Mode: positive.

{"title": "S1", "parent_mz": 303.2642, "charge": "1+", "mass_to_charge": [81.071, 83.086, 95.086, 107.086, 121.102, 131.086, 157.101, 159.117, 163.148, 171.117, 173.133, 180.175, 181.159, 208.170, 226.180, 243.138, 257.153, 258.206, 259.190, 285.152, 285.182], "abundance": [4, 3, 3, 4, 3, 2, 2, 2, 8, 2, 6, 9, 5, 5, 100, 3, 3, 17, 11, 3, 4], "ann": ["", "", "", "C8H11+ (C8H24N2O3 lost)", "", "", "", "", "C12H19+ (C4H16N2O3 lost)", "", "", "", "", "C13H22NO+ (C3H13NO2 lost)", "C13H24NO2+ (C3H11NO lost)", "", "", "C14H28NO3+ (C2H7N lost)", "", "", ""]}
Assignment: Best ion formula, uncertain: C16H35N2O3+. Eluted at 9.1 min.

{"title": "S2", "parent_mz": 373.2003, "charge": "1+", "mass_to_charge": [109.065, 123.080, 171.117, 183.117, 187.112, 197.133, 199.112, 207.118, 213.128, 225.128, 239.144, 241.160, 253.159, 267.175, 281.190, 295.170, 309.184, 313.181, 327.196, 341.177, 355.192, 373.200], "abundance": [17, 5, 6, 4, 4, 4, 4, 4, 5, 5, 4, 5, 5, 7, 4, 5, 8, 5, 14, 6, 5, 100], "ann": ["C7H9O+", "C8H11O+", "C13H15+", "C14H15+ (C8H14O5 lost)", "C13H15O+ (C9H14O4 lost)", "C15H17+ (C7H12O5 lost)", "C14H15O+ (C8H14O4 lost)", "C16H15+ (C6H14O5 lost)", "C15H17O+ (C7H12O4 lost)", "C16H17O+ (C6H12O4 lost)", "C17H19O+ (C5H10O4 lost)", "C17H21O+ (C5H8O4 lost)", "C18H21O+ (C4H8O4 lost)", "C19H23O+ (C3H6O4 lost)", "C20H25O+ (C2H4O4 lost)", "C20H23O2+ (C2H6O3 lost)", "", "C20H25O3+ (C2H4O2 lost)", "C21H27O3+ (CH2O2 lost)", "C21H25O4+ (CH4O lost)", "C22H27O4+ (H2O lost)", "C22H29O5+ precursor"]}
Assignment: Ion C22H29O5+, likely [M+H]+ of C22H28O5; structure open. Eluted at 9.2 min.

{"title": "S3", "parent_mz": 311.1853, "charge": "1+", "mass_to_charge": [111.044, 153.055, 181.050, 181.122, 191.107, 209.117, 237.112, 255.123, 293.175, 311.187], "abundance": [5, 9, 4, 3, 5, 100, 74, 13, 6, 5], "ann": ["C6H7O2+", "C8H9O3+ (C9H18O2 lost)", "C9H9O4+ (C8H18O lost)", "", "C12H15O2+ (C5H12O3 lost)", "C12H17O3+ (C5H10O2 lost)", "C13H17O4+ (C4H10O lost)", "C13H19O5+ (C4H8 lost)", "C17H25O4+ (H2O lost)", "C17H27O5+ precursor"]}
Assignment: Ion C17H27O5+, likely [M+H]+ of C17H26O5; structure open. Eluted at 9.2 min.

{"title": "S4", "parent_mz": 217.1435, "charge": "1+", "mass_to_charge": [79.055, 81.071, 83.050, 83.086, 93.070, 97.102, 107.086, 111.081, 125.096, 135.081, 143.107, 153.091, 157.102, 157.122, 171.102, 185.096, 185.117, 203.128], "abundance": [9, 6, 2, 17, 8, 80, 33, 3, 100, 25, 3, 19, 3, 9, 4, 2, 5, 51], "ann": ["C6H7+ (C5H14O4 lost)", "C6H9+ (C5H12O4 lost)", "", "C6H11+ (C5H10O4 lost)", "C7H9+ (C4H12O4 lost)", "C7H13+ (C4H8O4 lost)", "C8H11+ (C3H10O4 lost)", "", "C8H13O+ (C3H8O3 lost)", "C9H11O+ (C2H10O3 lost)", "", "C9H13O2+ (C2H8O2 lost)", "", "C9H17O2+ (*CCCCCCCC(=O)OC)", "C9H15O3+ (C2H6O lost)", "", "C10H17O3+ (CH4O lost)", "C10H19O4+ (CH2 lost)"]}
Assignment: Likely Dimethyl azelate, COC(=O)CCCCCCCC(=O)OC (C11H20O4, [M+H]+). Eluted at 9.2 min.
Chance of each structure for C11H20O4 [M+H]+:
  Dimethyl azelate, COC(=O)CCCCCCCC(=O)OC (0.71)
  10-Methoxy-10-oxodecanoic acid, COC(=O)CCCCCCCCC(=O)O (0.04)
  something else (0.25)

{"title": "S5", "parent_mz": 338.2325, "charge": "1+", "mass_to_charge": [81.070, 95.086, 109.101, 119.086, 121.101, 123.117, 145.101, 159.117, 173.133, 201.164, 219.138, 229.195, 237.149, 257.190, 275.201, 285.183, 293.211, 303.159, 303.196, 321.170, 321.206, 338.234], "abundance": [5, 5, 7, 4, 6, 36, 6, 4, 7, 21, 6, 4, 5, 8, 35, 5, 82, 5, 8, 11, 100, 29], "ann": ["C6H9+", "C7H11+", "C8H13+", "C9H11+", "C9H13+", "C9H15+", "C11H13+ (C8H19NO4 lost)", "C12H15+ (C7H17NO4 lost)", "C13H17+ (C6H15NO4 lost)", "C15H21+ (C4H11NO4 lost)", "C14H19O2+ (C5H13NO2 lost)", "", "C14H21O3+ (C5H11NO lost)", "C18H25O+ (CH7NO3 lost)", "C18H27O2+ (CH5NO2 lost)", "", "C18H29O3+ (CH3NO lost)", "", "C19H27O3+ (H2O + NH3 lost)", "", "", "C19H32NO4+ precursor"]}
Assignment: Ion C19H32NO4+, likely [M+NH4]+ of C19H28O4; structure open. Eluted at 9.3 min.

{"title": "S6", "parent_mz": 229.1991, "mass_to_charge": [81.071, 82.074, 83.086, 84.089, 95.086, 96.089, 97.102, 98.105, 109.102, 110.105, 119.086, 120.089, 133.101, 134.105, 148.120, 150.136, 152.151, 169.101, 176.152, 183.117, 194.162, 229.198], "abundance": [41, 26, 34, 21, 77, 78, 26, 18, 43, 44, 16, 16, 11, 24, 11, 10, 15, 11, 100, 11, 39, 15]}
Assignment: Composition C13H26NO2+; not identified further. What was isolated is the M+1 isotope of that ion. Eluted at 9.4 min.

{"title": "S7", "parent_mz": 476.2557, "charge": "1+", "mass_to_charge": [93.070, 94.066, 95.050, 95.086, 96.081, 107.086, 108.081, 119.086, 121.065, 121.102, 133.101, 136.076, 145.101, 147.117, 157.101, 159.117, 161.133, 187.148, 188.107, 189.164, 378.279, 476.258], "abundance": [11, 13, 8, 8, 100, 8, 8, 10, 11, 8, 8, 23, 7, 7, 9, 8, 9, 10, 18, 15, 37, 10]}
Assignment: Neutral losses: H3PO4 to 378.279. Fragments with one fitting formula: 161.133 C12H17+, 159.117 C12H15+, 157.101 C12H13+, 147.117 C11H15+, 145.101 C11H13+, 136.076 C8H10NO+, 133.101 C10H13+, 121.102 C9H13+, 121.065 C8H9O+, 119.086 C9H11+, 108.081 C7H10N+, 107.086 C8H11+, 96.081 C6H10N+, 95.086 C7H11+, 95.050 C6H7O+, 94.066 C6H8N+, 93.070 C7H9+. Possible markers: 136.076 (tyrosine immonium). Formula candidates: C26H39NO5P+ (100% of fragment height). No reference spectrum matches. Eluted at 9.5 min.

{"title": "S8", "parent_mz": 357.2041, "charge": "1+", "mass_to_charge": [95.086, 101.060, 107.086, 133.101, 145.101, 159.117, 183.117, 209.133, 223.112, 237.128, 240.232, 250.136, 251.144, 265.159, 279.139, 279.174, 297.149, 297.185, 307.169, 325.143, 339.196, 357.205], "abundance": [11, 18, 12, 9, 10, 10, 10, 11, 13, 23, 15, 11, 22, 36, 13, 21, 20, 13, 15, 10, 21, 100], "ann": ["C7H11+", "C5H9O2+", "C8H11+", "C10H13+", "C11H13+", "C12H15+ (C8H15NaO4 lost)", "C14H15+ (C6H15NaO4 lost)", "", "", "C17H17O+ (C3H13NaO3 lost)", "", "", "C18H19O+ (C2H11NaO3 lost)", "C19H21O+ (CH9NaO3 lost)", "", "C20H23O+ (H7NaO3 lost)", "", "C20H25O2+ (H5NaO2 lost)", "", "", "", "C20H30NaO4+ precursor"]}
Assignment: Best ion formula, uncertain: C20H30NaO4+. Eluted at 9.5 min.

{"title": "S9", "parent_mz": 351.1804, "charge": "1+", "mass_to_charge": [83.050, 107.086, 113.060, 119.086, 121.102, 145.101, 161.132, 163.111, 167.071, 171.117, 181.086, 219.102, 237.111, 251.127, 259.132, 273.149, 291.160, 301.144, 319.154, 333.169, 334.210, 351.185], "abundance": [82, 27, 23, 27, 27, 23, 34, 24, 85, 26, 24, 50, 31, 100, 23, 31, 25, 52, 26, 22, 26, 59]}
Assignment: Neutral losses: CH4O to 319.154, C2H4O2 to 291.160, C6H12O6 to 171.117. Fragments with one fitting formula: 171.117 C13H15+, 161.132 C12H17+, 145.101 C11H13+, 121.102 C9H13+, 119.086 C9H11+, 113.060 C6H9O2+, 107.086 C8H11+, 83.050 C5H7O+. No formula scored well. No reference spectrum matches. Eluted at 9.5 min.

{"title": "S10", "parent_mz": 387.1935, "charge": "1+", "mass_to_charge": [83.050, 101.060, 119.086, 121.101, 123.081, 145.101, 159.117, 171.116, 175.016, 231.079, 239.143, 253.123, 253.159, 267.138, 275.069, 309.185, 323.201, 327.197, 331.130, 337.181, 355.190, 369.207], "abundance": [14, 6, 7, 6, 6, 5, 5, 5, 52, 9, 5, 5, 6, 6, 11, 7, 7, 5, 100, 5, 7, 12], "ann": ["C5H7O+", "C5H9O2+", "C9H11+", "C9H13+", "C8H11O+", "C11H13+", "C12H15+", "C13H15+", "C8H8KO2+", "C12H16KO2+ (C9H16O2 lost)", "", "", "C18H21O+ (C3H11KO3 lost)", "C13H24KO3+ (C8H8O lost)", "C13H16KO4+ (C8H16 lost)", "", "", "", "C17H24KO4+ (C4H8 lost)", "", "", ""]}
Assignment: Ion C21H32KO4+, likely [M+K]+ of C21H32O4; structure open. This scan alone may not settle the call. Eluted at 9.6 min.

{"title": "S11", "parent_mz": 674.5053, "charge": "1+", "mass_to_charge": [91.952, 95.050, 95.086, 97.066, 99.081, 101.097, 109.065, 115.076, 117.091, 123.081, 125.097, 133.102, 137.097, 149.097, 175.133, 233.176, 291.216, 347.169, 375.445, 396.239, 523.945, 605.577], "abundance": [4, 4, 3, 5, 6, 3, 4, 18, 100, 5, 3, 5, 3, 3, 42, 14, 6, 3, 3, 4, 4, 4], "ann": ["", "", "", "C6H9O+", "C6H11O+", "", "", "C6H11O2+", "C6H13O2+", "C8H11O+", "", "C10H13+", "", "", "C9H19O3+", "C12H25O4+", "", "", "", "", "", ""]}
Assignment: Tentatively PPG (11), CC(O)COC(C)COC(C)COC(C)COC(C)COC(C)COC(C)COC(C)COC(C)COC(C)COC(C)CO (C33H68O12, [M+NH4]+). Eluted at 9.6 min.
Chance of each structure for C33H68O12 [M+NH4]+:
  PPG (11), CC(O)COC(C)COC(C)COC(C)COC(C)COC(C)COC(C)COC(C)COC(C)COC(C)COC(C)CO (0.69)
  something else (0.31)

{"title": "S12", "parent_mz": 367.2097, "charge": "1+", "mass_to_charge": [81.071, 95.086, 107.086, 109.102, 119.087, 121.102, 123.081, 133.102, 145.102, 149.097, 159.118, 177.092, 179.107, 183.186, 187.077, 201.128, 229.124, 257.155, 289.182, 349.321, 350.207, 367.211], "abundance": [7, 6, 8, 8, 7, 10, 7, 6, 6, 7, 8, 6, 16, 43, 7, 8, 6, 6, 7, 30, 6, 100], "ann": ["C6H9+", "C7H11+", "C8H11+", "C8H13+", "C9H11+", "C9H13+", "C8H11O+", "C10H13+", "C11H13+", "C10H13O+", "C12H15+", "C11H13O2+ (C9H18O4 lost)", "C11H15O2+ (C9H16O4 lost)", "", "C12H11O2+ (C8H20O4 lost)", "C14H17O+ (C6H14O5 lost)", "", "C17H21O2+ (C3H10O4 lost)", "", "", "", "C20H31O6+ precursor"]}
Assignment: Best ion formula, uncertain: C20H31O6+. Eluted at 9.6 min.

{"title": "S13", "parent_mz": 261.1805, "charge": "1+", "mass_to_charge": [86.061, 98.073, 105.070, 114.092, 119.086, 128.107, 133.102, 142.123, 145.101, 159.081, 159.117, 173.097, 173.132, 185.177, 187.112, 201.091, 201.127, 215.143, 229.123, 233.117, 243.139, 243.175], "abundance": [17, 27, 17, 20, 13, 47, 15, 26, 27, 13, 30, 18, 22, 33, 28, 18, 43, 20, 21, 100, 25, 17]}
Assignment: Composition C12H25N2O4+; not identified further. This scan alone may not settle the call. Eluted at 9.6 min.

{"title": "S14", "parent_mz": 764.3487, "charge": "1+", "mass_to_charge": [95.086, 101.024, 107.050, 113.060, 133.065, 135.081, 159.065, 173.096, 175.061, 184.075, 191.107, 201.094, 209.118, 217.158, 252.714, 291.122, 305.155, 349.168, 628.537, 680.374, 683.564, 729.312], "abundance": [4, 19, 3, 100, 7, 14, 10, 52, 7, 3, 8, 3, 5, 2, 2, 6, 8, 3, 3, 2, 2, 5], "ann": ["", "C4H5O3+", "", "C6H9O2+", "C9H9O+", "C9H11O+", "C7H11O4+", "C12H13O+", "C7H11O5+", "", "C12H15O2+", "", "C12H17O3+", "", "", "", "C21H21O2+", "", "", "", "", "C38H49O14+ (H2O + NH3 lost)"]}
Assignment: Ion C38H54NO15+, likely [M+NH4]+ of C38H50O15; structure open. Eluted at 9.7 min.

{"title": "S15", "parent_mz": 335.2202, "charge": "1+", "mass_to_charge": [107.086, 119.086, 121.101, 123.081, 133.101, 157.101, 159.117, 161.096, 185.154, 187.149, 215.143, 229.159, 243.138, 247.204, 257.154, 275.165, 285.148, 289.180, 303.158, 317.174, 317.211, 335.220], "abundance": [16, 15, 12, 15, 13, 13, 17, 14, 100, 14, 13, 15, 16, 17, 19, 19, 12, 31, 23, 18, 34, 60], "ann": ["C8H11+", "C9H11+", "C9H13+", "C8H11O+", "C10H13+", "C12H13+ (C6H19NaO4 lost)", "C12H15+ (C6H17NaO4 lost)", "C11H13O+ (C7H19NaO3 lost)", "C11H21O2+ (C7H11NaO2 lost)", "", "C15H19O+ (C3H13NaO3 lost)", "C16H21O+ (C2H11NaO3 lost)", "", "C15H28NaO+ (C3H4O3 lost)", "", "", "", "", "", "", "C18H30NaO3+ (H2O lost)", "C18H32NaO4+ precursor"]}
Assignment: Ion C18H32NaO4+, likely [M+Na]+ of C18H32O4; structure open. This scan alone may not settle the call. Eluted at 9.7 min.

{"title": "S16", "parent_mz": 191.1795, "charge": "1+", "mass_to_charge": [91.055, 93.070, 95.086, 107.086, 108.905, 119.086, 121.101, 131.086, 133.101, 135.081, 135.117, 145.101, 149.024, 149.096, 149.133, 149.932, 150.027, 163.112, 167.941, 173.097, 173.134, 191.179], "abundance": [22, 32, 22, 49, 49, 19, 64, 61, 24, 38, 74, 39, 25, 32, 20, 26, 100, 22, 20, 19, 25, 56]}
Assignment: Composition C14H23+; not identified further. Eluted at 9.7 min.

{"title": "S17", "parent_mz": 298.2014, "charge": "1+", "mass_to_charge": [85.066, 91.951, 93.070, 95.086, 109.102, 119.086, 121.102, 133.102, 135.118, 137.096, 157.102, 160.123, 161.096, 163.039, 179.107, 193.124, 239.237, 249.150, 253.123, 280.237], "abundance": [4, 6, 4, 14, 9, 7, 7, 4, 4, 43, 4, 5, 6, 100, 15, 5, 46, 5, 13, 5], "ann": ["", "", "", "C7H11+", "C8H13+ (C8H15NO4 lost)", "C9H11+ (C7H17NO4 lost)", "C9H13+ (C7H15NO4 lost)", "C10H13+ (C6H15NO4 lost)", "C10H15+ (C6H13NO4 lost)", "C9H13O+ (C7H15NO3 lost)", "C12H13+ (C4H15NO4 lost)", "", "C11H13O+ (C5H15NO3 lost)", "C9H7O3+ (C7H21NO lost)", "C11H15O2+ (C5H13NO2 lost)", "C12H17O2+ (C4H11NO2 lost)", "", "C15H21O3+ (CH7NO lost)", "", ""]}
Assignment: Ion C16H28NO4+, likely [M+NH4]+ of C16H24O4; structure open. Eluted at 9.8 min.

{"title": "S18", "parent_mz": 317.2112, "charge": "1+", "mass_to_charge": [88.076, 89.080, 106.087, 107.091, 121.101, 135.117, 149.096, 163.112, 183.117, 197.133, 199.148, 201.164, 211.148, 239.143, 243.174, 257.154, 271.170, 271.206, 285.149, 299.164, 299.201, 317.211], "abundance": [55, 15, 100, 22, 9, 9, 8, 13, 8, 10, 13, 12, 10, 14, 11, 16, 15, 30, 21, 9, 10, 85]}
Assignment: Composition C20H29O3+; not identified further. Eluted at 9.8 min.

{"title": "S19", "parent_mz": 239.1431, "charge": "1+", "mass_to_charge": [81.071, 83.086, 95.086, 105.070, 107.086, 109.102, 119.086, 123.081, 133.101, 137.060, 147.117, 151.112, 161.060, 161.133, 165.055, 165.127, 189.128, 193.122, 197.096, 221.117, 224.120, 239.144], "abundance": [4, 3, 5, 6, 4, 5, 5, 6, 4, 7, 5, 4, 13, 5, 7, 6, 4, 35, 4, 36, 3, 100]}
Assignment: Best ion formula, uncertain: C17H19O+. This scan alone may not settle the call. Eluted at 9.9 min.

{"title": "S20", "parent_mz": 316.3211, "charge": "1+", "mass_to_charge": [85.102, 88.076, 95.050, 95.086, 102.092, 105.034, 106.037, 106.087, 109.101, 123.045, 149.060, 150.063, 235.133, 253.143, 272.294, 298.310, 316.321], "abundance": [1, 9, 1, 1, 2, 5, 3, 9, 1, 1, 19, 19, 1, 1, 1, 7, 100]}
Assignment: Composition C19H42NO2+; not identified further. Eluted at 9.9 min.

{"title": "S21", "parent_mz": 373.2008, "charge": "1+", "mass_to_charge": [81.071, 93.070, 95.086, 107.086, 121.101, 133.102, 145.101, 157.101, 159.117, 171.117, 173.096, 183.117, 235.148, 239.144, 253.159, 267.139, 281.153, 295.170, 313.180, 341.174, 341.213, 373.200], "abundance": [20, 18, 19, 18, 18, 19, 20, 18, 20, 19, 17, 17, 17, 17, 17, 18, 20, 21, 26, 35, 18, 100], "ann": ["C6H9+", "C7H9+", "C7H11+", "C8H11+", "C9H13+", "C10H13+", "C11H13+", "C12H13+", "C12H15+", "C13H15+", "C12H13O+", "C14H15+ (C8H14O5 lost)", "C18H19+ (C4H10O5 lost)", "C17H19O+ (C5H10O4 lost)", "C18H21O+ (C4H8O4 lost)", "C18H19O2+ (C4H10O3 lost)", "", "C20H23O2+ (C2H6O3 lost)", "C20H25O3+ (C2H4O2 lost)", "", "", "C22H29O5+ precursor"]}
Assignment: Composition C22H29O5+; not identified further. Eluted at 9.9 min.

{"title": "S22", "parent_mz": 291.1954, "charge": "1+", "mass_to_charge": [95.086, 107.086, 109.102, 119.086, 121.101, 133.102, 145.102, 157.102, 159.117, 171.117, 173.133, 185.133, 189.128, 199.113, 213.128, 217.123, 231.138, 231.175, 245.190, 259.133, 273.186, 291.195], "abundance": [39, 30, 40, 29, 30, 35, 23, 29, 29, 38, 25, 27, 22, 22, 24, 27, 63, 30, 29, 45, 54, 100], "ann": ["C7H11+ (C11H16O3 lost)", "C8H11+ (C10H16O3 lost)", "C8H13+ (C10H14O3 lost)", "C9H11+ (C9H16O3 lost)", "C9H13+ (C9H14O3 lost)", "C10H13+ (C8H14O3 lost)", "C11H13+ (C7H14O3 lost)", "C12H13+ (C6H14O3 lost)", "C12H15+ (C6H12O3 lost)", "C13H15+ (C5H12O3 lost)", "C13H17+ (C5H10O3 lost)", "C14H17+ (C4H10O3 lost)", "C13H17O+ (C5H10O2 lost)", "", "C15H17O+ (C3H10O2 lost)", "C14H17O2+ (C4H10O lost)", "C15H19O2+ (C3H8O lost)", "C16H23O+ (C2H4O2 lost)", "C17H25O+ (CH2O2 lost)", "", "C18H25O2+ (H2O lost)", "C18H27O3+ precursor"]}
Assignment: Composition C18H27O3+; not identified further. This scan alone may not settle the call. Eluted at 10.0 min.
Chance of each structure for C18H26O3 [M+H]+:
  Inocoterone acetate, CCC1=C2CCC3(C)C(OC(C)=O)CCC3C2CCC1=O (0.14)
  COC(=O)C1(C)CCCC2(C)C(C=CC(C)=O)=CCCC12 (0.06)
  15,16-bisnor-13-oxo-8(17),11Elabdadien-19-oic acid, C=C1CCC2C(C)(C(=O)O)CCCC2(C)C1C=CC(C)=O (0.05)
  something else (0.75)

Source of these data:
Source given for the study: environmental samples
MS platform: Q Exactive
Run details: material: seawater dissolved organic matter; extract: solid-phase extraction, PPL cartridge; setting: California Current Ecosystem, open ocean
Project: Student Cruise 2020 California Current Ecosystem
